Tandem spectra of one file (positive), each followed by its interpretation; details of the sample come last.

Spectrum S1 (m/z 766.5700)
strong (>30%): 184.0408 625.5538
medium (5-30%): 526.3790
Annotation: Tentative composition C44H81NO7P+. A better scan would help confirm this. Eluted at 54.5 min.

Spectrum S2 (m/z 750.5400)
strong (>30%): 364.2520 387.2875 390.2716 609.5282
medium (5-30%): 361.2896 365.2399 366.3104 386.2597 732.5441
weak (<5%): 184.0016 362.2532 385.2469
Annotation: Composition C43H77NO7P+; not identified further. Eluted at 54.3 min.

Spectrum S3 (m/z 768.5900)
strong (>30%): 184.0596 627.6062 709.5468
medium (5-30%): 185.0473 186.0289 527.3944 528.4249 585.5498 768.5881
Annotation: Tentative composition C44H83NO7P+. A better scan would help confirm this. Eluted at 54.1 min.
Annotated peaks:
- 184.0596: C8H10NO4+
- 185.0473: C11H7NO2+•
- 627.6062: C43H79O2+ loss of CH4NO5P
- 768.5881: precursor

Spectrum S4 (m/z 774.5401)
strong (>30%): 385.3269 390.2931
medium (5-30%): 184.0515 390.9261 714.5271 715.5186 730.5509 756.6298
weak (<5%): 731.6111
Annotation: Tentative composition C45H77NO7P+. A better scan would help confirm this. Eluted at 54.7 min.
Annotated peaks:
- 730.5509: C44H77NO5P+ loss of CO2

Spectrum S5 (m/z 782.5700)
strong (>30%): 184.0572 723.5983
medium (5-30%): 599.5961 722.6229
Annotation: Tentative composition C44H81NO8P+. A better scan would help confirm this. Eluted at 55.0 min.

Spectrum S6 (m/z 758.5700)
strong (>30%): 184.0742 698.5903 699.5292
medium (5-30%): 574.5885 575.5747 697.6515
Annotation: Composition C42H81NO8P+; not identified further. Eluted at 54.6 min.

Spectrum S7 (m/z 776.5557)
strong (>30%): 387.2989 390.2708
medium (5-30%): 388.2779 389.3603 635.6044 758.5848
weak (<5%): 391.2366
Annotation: Tentative composition C45H79NO7P+. A better scan would help confirm this. Eluted at 54.9 min.

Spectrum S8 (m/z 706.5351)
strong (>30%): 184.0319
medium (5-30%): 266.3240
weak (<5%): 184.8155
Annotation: Tentative composition C38H77NO8P+. Eluted at 54.9 min.

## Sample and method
Source: Mus musculus
MS platform: LTQ Orbitrap Velos
Preparation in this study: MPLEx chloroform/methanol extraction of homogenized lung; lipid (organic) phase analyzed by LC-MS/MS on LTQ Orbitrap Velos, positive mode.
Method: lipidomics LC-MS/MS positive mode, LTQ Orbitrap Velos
Time: 1 days
Material: lung
Project: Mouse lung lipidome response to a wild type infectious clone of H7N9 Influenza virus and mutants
Keywords: omics, lipidomics, H7N9
Accession: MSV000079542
